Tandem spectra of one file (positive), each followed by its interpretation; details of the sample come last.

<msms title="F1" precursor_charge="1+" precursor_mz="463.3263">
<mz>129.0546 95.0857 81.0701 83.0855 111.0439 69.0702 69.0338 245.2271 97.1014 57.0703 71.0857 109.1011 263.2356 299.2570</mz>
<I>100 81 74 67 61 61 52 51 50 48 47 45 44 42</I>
<annotation>"C6H9O3+" "C7H11+" "C6H9+" "C6H11+" "C6H7O2+" "C5H9+" "C4H5O+" "C18H29+" "C7H13+" "C4H9+" "C5H11+" "C8H13+" "" "C18H35O3+"</annotation>
</msms>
Ion C24H47O8+, likely [M+H]+ of C24H46O8; structure open. Class: Fatty Acyls. (p = 0.78). RT = 5.4 min.
Candidates for C24H46O8 [M+H]+, with the chance of each: CCCCCCCCC1OC1CCCCCCCC(=O)OCC(O)C(O)C(O)C(O)CO (9%); CCCCCCCCC(O)C(O)CCCCCCCC(=O)OCC(O)C1OCC(O)C1O (in silico) (7%); none of these (84%)

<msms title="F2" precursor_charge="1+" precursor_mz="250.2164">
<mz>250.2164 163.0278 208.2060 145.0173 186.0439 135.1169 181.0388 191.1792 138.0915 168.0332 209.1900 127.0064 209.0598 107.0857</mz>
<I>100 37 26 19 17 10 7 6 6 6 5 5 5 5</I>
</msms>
Composition C16H28NO+; not identified further. This ion alone may not settle the call. RT = 5.4 min

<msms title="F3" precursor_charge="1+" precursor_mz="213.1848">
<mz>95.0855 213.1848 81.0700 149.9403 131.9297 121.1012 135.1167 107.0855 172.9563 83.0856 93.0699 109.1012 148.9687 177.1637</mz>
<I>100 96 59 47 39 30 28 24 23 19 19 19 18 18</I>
<annotation>"C7H11+" "precursor" "C6H9+" "" "" "" "C10H15+ (C3H10O2 lost)" "C8H11+" "" "C6H11+" "C7H9+" "C8H13+" "" "C13H21+ (2 H2O lost)"</annotation>
</msms>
Ion C13H25O2+, likely [M+H]+ of C13H24O2; structure open. (p = 0.85). RT = 5.4 min

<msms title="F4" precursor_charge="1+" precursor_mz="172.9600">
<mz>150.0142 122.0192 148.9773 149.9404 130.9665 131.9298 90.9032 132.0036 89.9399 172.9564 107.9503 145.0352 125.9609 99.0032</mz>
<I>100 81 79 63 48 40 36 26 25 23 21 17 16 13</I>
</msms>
Reads as inorganic or metal-containing ion. (p = 0.80). RT = 5.4 min

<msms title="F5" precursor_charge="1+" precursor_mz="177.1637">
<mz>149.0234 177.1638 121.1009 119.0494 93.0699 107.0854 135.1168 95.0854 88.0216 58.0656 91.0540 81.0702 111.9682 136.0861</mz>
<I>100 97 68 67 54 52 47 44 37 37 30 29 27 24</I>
<annotation>"" "precursor" "C9H13+ (C4H8 lost)" "" "C7H9+ (C6H12 lost)" "C8H11+ (C5H10 lost)" "C10H15+ (C3H6 lost)" "C7H11+ (C6H10 lost)" "" "" "C7H7+ (C6H14 lost)" "C6H9+ (C7H12 lost)" "" ""</annotation>
</msms>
Best ion formula, uncertain: C13H21+. (p = 0.62). RT = 5.4 min

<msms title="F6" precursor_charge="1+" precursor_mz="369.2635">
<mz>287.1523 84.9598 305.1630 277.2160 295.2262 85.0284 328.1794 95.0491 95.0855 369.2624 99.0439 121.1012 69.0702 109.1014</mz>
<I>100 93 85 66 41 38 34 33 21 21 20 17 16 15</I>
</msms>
Best ion formula, uncertain: C21H37O5+. The call may need more than this one scan. Much of the strong signal is not assigned to this ion. RT = 5.4 min

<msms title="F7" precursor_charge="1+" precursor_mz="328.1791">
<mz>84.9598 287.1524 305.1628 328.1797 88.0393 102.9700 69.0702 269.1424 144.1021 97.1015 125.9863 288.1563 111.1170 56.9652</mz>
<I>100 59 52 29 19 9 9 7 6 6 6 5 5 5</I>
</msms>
Low-mass fragments fit 144.1021 C7H14NO2+, 97.1015 C7H13+, 88.0393 C3H6NO2+, 69.0702 C5H9+. RT = 5.4 min

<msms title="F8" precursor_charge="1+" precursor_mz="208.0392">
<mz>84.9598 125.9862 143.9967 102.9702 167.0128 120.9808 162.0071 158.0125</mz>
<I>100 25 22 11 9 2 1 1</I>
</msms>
Probably not a sample metabolite as such: calcium adduct ion, CaC7H10N3O2+. (p = 0.80). RT = 5.4 min

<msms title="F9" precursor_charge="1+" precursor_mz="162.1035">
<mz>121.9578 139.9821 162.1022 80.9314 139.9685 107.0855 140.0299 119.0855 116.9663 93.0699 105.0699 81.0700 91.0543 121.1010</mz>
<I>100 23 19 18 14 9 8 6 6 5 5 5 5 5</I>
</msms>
Low-mass fragments fit 121.1010 C9H13+, 119.0855 C9H11+, 107.0855 C8H11+, 105.0699 C8H9+, 93.0699 C7H9+, 91.0543 C7H7+, 81.0700 C6H9+. RT = 5.5 min

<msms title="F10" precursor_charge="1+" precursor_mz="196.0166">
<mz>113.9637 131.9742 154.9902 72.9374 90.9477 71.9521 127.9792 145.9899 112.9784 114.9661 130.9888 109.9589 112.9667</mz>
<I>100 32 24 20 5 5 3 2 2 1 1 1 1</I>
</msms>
Reads as inorganic or metal-containing ion. (p = 0.80). RT = 5.5 min

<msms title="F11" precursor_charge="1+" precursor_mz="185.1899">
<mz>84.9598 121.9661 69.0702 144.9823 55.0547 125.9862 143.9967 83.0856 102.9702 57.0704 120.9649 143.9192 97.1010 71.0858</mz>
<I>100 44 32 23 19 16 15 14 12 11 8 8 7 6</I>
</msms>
Best ion formula, uncertain: C12H25O+. Much of the strong signal is not assigned to this ion. RT = 5.5 min

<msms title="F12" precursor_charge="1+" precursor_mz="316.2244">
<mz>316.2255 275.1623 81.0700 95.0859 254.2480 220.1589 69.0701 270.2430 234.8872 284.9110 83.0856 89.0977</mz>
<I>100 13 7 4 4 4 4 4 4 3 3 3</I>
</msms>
Low-mass fragments fit 95.0859 C7H11+, 83.0856 C6H11+, 81.0700 C6H9+, 69.0701 C5H9+. RT = 5.5 min

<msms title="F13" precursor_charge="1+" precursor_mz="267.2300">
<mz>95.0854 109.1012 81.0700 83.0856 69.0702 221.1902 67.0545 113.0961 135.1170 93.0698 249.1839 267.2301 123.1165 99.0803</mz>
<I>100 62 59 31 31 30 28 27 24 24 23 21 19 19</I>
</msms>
Low-mass fragments fit 123.1165 C9H15+, 113.0961 C7H13O+, 109.1012 C8H13+, 99.0803 C6H11O+, 95.0854 C7H11+, 93.0698 C7H9+, 83.0856 C6H11+, 81.0700 C6H9+, 67.0545 C5H7+. RT = 5.5 min

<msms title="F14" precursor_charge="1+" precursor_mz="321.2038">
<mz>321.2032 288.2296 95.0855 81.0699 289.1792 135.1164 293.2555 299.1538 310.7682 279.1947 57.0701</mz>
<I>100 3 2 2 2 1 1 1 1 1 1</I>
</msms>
Best ion formula, uncertain: C17H30NaO4+. This ion alone may not settle the call. RT = 5.5 min

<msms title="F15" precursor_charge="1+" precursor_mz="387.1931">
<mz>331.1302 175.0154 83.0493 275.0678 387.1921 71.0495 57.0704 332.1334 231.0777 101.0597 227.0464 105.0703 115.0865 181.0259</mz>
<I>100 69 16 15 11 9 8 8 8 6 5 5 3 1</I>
<annotation>"C17H19N2O5+ (C4H8 lost)" "" "C5H7O+" "" "precursor" "C4H7O+" "C4H9+" "" "" "C5H9O2+" "" "C8H9+" "" ""</annotation>
</msms>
Best ion formula, uncertain: C21H27N2O5+. (p = 0.75). RT = 5.5 min

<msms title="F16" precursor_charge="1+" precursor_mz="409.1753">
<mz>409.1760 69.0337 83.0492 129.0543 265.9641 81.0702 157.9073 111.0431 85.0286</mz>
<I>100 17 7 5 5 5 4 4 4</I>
<annotation>"precursor" "C4H5O+" "C5H7O+" "C6H9O3+" "" "C6H9+" "" "" "C4H5O2+"</annotation>
</msms>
Best ion formula, uncertain: C21H26N2NaO5+. This ion alone may not settle the call. (p = 0.66). RT = 5.5 min

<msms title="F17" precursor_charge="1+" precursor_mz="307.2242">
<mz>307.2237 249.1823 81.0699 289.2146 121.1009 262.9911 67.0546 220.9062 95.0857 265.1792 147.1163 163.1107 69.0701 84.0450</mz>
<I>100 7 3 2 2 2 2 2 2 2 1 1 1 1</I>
<annotation>"precursor" "C14H26NaO2+ (C3H6O lost)" "C6H9+" "C17H30NaO2+ (H2O lost)" "C9H13+" "" "C5H7+" "" "C7H11+" "" "C11H15+" "" "C5H9+" ""</annotation>
</msms>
Best ion formula, uncertain: C17H32NaO3+. This scan alone may not settle the call. (p = 0.69). RT = 5.5 min

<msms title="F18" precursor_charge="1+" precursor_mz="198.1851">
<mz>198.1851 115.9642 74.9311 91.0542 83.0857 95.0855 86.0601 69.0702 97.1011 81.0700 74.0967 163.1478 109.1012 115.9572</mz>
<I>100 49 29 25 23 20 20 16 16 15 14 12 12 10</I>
<annotation>"precursor" "" "" "C7H7+" "C6H11+" "C7H11+" "C4H8NO+" "C5H9+" "C7H13+" "C6H9+" "C4H12N+" "C12H19+ (H2O + NH3 lost)" "C8H13+ (C4H11NO lost)" ""</annotation>
</msms>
Best ion formula, uncertain: C12H24NO+. (p = 0.50). RT = 5.5 min

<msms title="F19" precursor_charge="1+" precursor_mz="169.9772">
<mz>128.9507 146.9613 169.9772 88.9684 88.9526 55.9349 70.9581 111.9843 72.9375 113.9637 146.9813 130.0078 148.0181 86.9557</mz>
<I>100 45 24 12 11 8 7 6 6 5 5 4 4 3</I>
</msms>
Reads as inorganic or metal-containing ion. (p = 0.80). RT = 5.5 min

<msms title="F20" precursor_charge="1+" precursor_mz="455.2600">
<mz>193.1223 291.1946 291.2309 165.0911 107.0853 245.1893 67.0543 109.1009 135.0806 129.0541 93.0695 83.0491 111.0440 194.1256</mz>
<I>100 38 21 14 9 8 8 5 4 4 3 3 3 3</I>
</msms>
Low-mass fragments fit 109.1009 C8H13+, 107.0853 C8H11+, 67.0543 C5H7+. RT = 5.5 min

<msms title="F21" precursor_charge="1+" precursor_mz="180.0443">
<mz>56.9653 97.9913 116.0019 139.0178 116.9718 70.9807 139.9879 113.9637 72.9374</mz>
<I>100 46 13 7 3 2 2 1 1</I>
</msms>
Probably not a sample metabolite as such: calcium adduct ion, CaC6H10N3O+. (p = 0.94). RT = 5.5 min

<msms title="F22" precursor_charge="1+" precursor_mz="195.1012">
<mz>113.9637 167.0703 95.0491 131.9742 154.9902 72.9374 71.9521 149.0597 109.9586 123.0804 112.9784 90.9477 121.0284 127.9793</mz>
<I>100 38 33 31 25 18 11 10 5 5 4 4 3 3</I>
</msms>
Ion C11H15O3+, likely [M+H]+ of C11H14O3; structure open. Much of the strong signal is not assigned to this ion. RT = 5.6 min

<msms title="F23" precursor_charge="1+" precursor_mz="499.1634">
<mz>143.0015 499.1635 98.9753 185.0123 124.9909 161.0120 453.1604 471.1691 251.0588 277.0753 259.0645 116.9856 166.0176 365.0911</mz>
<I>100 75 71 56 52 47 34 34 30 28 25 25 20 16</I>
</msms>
Losses from the precursor: CO to 471.1691. RT = 5.6 min

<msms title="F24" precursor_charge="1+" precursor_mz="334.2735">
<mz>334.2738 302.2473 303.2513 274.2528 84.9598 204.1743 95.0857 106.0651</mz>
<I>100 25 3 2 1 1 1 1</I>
<annotation>"precursor" "C20H32NO+ (CH4O lost)" "" "C19H32N+ (C2H4O2 lost)" "" "" "" ""</annotation>
</msms>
Ion C21H36NO2+, likely [M+H]+ of C21H35NO2; structure open. (p = 0.83). RT = 5.6 min

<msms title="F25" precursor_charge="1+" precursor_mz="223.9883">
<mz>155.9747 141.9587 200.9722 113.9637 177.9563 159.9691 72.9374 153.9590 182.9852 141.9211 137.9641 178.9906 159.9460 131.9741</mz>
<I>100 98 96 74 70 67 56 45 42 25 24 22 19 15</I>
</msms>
Reads as inorganic or metal-containing ion. (p = 0.80). RT = 5.6 min

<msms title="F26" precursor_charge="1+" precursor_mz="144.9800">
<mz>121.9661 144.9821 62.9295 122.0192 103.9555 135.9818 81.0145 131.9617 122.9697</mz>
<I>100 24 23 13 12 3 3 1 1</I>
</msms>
Reads as inorganic or metal-containing ion. (p = 0.80). RT = 5.6 min

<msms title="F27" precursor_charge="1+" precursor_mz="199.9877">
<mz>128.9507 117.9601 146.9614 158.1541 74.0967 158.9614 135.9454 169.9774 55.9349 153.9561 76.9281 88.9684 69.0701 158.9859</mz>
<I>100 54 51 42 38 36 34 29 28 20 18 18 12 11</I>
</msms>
Probably not a sample metabolite as such: iron adduct ion, FeC5H8N2O3+. (p = 0.93). RT = 5.7 min

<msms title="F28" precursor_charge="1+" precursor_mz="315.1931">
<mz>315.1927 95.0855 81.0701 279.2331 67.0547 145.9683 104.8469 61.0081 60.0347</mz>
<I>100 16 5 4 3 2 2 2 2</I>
<annotation>"precursor" "C7H11+" "C6H9+" "" "C5H7+" "" "" "" ""</annotation>
</msms>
Best ion formula, uncertain: C18H28NaO3+. (p = 0.50). RT = 5.7 min

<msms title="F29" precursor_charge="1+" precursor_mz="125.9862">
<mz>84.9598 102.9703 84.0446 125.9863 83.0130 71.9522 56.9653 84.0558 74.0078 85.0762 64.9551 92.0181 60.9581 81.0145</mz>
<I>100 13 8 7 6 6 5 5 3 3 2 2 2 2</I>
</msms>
Probably not a sample metabolite as such: calcium adduct ion, CaC3H4NO2+. (p = 0.65). RT = 5.7 min

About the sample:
Sample origin: Mus musculus
MS platform: Q Exactive
Study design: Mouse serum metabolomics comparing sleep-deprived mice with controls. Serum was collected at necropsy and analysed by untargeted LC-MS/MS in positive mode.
Material: serum
Extract: methanol-water (4:1)
Strain: C57BL/6N
Health: healthy
Method: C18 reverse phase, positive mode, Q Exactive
Treatment: control (no sleep deprivation)
Study: ONR Primary - plasma
